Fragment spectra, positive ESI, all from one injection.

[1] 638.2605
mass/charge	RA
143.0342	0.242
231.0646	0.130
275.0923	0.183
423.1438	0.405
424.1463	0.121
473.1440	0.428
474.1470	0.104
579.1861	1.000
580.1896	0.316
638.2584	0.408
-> Precursor loses C3H9N to 579.1861. No formula scored well. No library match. Eluted at 4.1 min.

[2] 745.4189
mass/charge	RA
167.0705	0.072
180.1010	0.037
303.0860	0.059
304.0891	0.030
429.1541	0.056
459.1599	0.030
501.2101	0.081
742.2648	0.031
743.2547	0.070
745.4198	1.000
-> Best ion formula, uncertain: C32H66NaO17+. This ion alone may not settle the call. Eluted at 4.2 min.

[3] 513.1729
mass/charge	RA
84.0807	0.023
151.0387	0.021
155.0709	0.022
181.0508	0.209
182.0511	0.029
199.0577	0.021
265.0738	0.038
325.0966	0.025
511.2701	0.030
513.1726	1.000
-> Small ions: 155.0709 C8H11O3+, 84.0807 C5H10N+. No formula scored well. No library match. Eluted at 3.8 min.

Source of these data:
Organism: Homo sapiens
MS platform: maXis
Preparation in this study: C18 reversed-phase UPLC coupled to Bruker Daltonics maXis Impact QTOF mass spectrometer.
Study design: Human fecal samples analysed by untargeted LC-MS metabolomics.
Run details: method: C18 reversed-phase UPLC, Bruker maXis Impact QTOF; material: feces
Data set: ONR - Human- QTOF
Tags: human, fecal
Repository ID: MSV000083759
